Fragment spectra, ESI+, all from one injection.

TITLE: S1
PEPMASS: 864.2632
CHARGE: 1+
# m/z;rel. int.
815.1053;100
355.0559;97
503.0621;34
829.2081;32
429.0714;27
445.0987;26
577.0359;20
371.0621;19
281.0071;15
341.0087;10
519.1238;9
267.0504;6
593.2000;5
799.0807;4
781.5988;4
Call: Reads as siloxane background ion. This scan alone may not settle the call. (p = 0.93). Observed at 1121 s.

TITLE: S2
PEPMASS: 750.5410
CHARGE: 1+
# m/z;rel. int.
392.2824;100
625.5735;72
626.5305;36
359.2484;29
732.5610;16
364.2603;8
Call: Probably PE 38:4, C43H78NO8P, as [M+H-H2O]+. (p = 0.78). Observed at 1248 s.
Peak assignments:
364.2603 C18H39NO4P+

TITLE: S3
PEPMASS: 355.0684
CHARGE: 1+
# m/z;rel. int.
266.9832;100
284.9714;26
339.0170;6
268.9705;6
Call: Reads as siloxane background ion. This scan alone may not settle the call. (p = 0.93). Observed at 1217 s.

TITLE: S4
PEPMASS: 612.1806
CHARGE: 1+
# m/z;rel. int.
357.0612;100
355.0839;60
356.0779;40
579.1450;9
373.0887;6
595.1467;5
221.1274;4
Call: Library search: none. Ranked ion formulas (unconfirmed): C29H30N3O12+, score 0.13. Observed at 1224 s.

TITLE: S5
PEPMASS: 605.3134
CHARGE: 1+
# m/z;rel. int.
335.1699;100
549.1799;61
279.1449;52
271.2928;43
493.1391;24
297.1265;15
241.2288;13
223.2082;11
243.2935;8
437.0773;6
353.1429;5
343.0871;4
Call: Ion formula C33H51O6P2+; adduct and structure open. This scan alone may not settle the call. Observed at 1203 s.

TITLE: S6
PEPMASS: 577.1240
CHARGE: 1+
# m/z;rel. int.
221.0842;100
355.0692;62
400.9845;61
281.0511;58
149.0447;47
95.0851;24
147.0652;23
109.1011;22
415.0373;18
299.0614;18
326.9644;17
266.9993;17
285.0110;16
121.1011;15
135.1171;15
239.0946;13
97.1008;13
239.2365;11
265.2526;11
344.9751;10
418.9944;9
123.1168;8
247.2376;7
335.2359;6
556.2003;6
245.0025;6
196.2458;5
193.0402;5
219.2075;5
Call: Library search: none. No formula scored well. Low-mass fragments fit 147.0652 C6H11O4+, 135.1171 C10H15+, 123.1168 C9H15+, 121.1011 C9H13+, 109.1011 C8H13+, 97.1008 C7H13+, 95.0851 C7H11+. Observed at 1218 s.

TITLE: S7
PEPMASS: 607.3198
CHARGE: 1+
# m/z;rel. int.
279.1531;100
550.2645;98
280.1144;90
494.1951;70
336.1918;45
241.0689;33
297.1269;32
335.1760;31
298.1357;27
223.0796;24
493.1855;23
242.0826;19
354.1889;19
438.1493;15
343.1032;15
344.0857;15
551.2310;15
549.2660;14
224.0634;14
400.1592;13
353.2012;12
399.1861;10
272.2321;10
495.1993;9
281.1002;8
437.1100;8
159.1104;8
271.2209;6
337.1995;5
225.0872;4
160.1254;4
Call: Ion formula probably C33H51O6P2+. The selected precursor is its M+2 isotope peak. Observed at 1208 s.

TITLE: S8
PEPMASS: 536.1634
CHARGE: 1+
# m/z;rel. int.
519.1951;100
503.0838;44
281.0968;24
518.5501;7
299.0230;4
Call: Reads as siloxane background ion. This scan alone may not settle the call. (p = 0.93). Observed at 1115 s.

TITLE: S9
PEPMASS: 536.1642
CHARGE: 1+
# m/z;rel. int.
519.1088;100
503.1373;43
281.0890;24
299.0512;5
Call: Reads as siloxane background ion. This scan alone may not settle the call. (p = 0.93). Observed at 1106 s.

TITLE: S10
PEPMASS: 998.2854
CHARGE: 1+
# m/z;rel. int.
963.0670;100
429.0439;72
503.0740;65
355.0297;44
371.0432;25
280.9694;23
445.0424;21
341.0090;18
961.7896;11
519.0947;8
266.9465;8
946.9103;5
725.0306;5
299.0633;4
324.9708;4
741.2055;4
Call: Reads as siloxane background ion. This scan alone may not settle the call. (p = 0.93). Observed at 1141 s.

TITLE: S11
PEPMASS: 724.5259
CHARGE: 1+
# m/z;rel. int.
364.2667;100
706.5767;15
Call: Ion formula probably C41H75NO7P+. This scan alone may not settle the call. Observed at 1196 s.

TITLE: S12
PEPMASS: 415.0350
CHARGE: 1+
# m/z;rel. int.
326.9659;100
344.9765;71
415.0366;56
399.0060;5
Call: Reads as inorganic or metal-containing ion. (p = 0.80). Observed at 1113 s.

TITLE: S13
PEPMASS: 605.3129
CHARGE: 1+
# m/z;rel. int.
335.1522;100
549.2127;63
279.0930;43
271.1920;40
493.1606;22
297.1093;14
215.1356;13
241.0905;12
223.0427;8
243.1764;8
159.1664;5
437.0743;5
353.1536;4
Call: [M+H]+ of C33H50O6P2, probably Bis (2,4-di-tert-butylphenyl) pentaerythritol diphosphite, CC(C)(C)c1ccc(OP2OCC3(CO2)COP(Oc2ccc(C(C)(C)C)cc2C(C)(C)C)OC3)c(C(C)(C)C)c1. Class: Benzene and substituted derivatives. This scan alone may not settle the call. (p = 0.73). Observed at 1211 s.
Peak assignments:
335.1522 C15H29O4P2+
Candidates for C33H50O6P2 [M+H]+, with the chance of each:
0.73 Bis (2,4-di-tert-butylphenyl) pentaerythritol diphosphite, CC(C)(C)c1ccc(OP2OCC3(CO2)COP(Oc2ccc(C(C)(C)C)cc2C(C)(C)C)OC3)c(C(C)(C)C)c1
0.27 other

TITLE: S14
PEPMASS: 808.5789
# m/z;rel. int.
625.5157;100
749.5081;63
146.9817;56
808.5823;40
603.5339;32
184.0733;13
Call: Ion formula probably C44H84NNaO8P+. Class: Glycerophospholipids. (p = 0.64). Observed at 1247 s.
Peak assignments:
146.9817 C2H5NaO4P+
749.5081 C41H75NaO8P+
808.5823 precursor

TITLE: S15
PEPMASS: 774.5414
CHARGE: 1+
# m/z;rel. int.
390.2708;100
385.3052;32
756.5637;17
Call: Ion formula probably C45H77NO7P+. This scan alone may not settle the call. Observed at 1178 s.

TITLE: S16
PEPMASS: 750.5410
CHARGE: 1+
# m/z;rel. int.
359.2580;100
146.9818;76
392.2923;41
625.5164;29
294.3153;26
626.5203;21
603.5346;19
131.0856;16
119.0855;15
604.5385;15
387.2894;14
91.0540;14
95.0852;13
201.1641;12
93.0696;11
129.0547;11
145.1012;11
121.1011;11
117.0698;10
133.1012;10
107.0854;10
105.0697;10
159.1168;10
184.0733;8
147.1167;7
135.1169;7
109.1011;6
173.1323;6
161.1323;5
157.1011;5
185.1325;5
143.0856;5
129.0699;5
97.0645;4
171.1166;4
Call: Probably PE 38:4, C43H78NO8P, as [M+H-H2O]+. This scan alone may not settle the call. (p = 0.73). Observed at 1248 s.
Peak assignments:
91.0540 C7H7+
93.0696 C7H9+
95.0852 C7H11+
97.0645 C6H9O+
105.0697 C8H9+
107.0854 C8H11+
109.1011 C8H13+
117.0698 C9H9+
119.0855 C9H11+
121.1011 C9H13+
129.0547 C6H9O3+
129.0699 C10H9+
131.0856 C10H11+
133.1012 C10H13+
135.1169 C10H15+
143.0856 C11H11+
145.1012 C11H13+
147.1167 C11H15+
157.1011 C12H13+
159.1168 C12H15+
161.1323 C12H17+
171.1166 C13H15+
173.1323 C13H17+
184.0733 C5H15NO4P+
185.1325 C14H17+
201.1641 C15H21+
294.3153 C20H40N+
359.2580 C23H35O3+
387.2894 C25H39O3+
392.2923 C20H43NO4P+
603.5346 C39H71O4+

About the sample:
Organism or sample type: Homo sapiens
Extract: modified Folch chloroform/methanol
Method: LC-MS positive mode, Orbitrap Velos, CSH column
Material: plasma
Project: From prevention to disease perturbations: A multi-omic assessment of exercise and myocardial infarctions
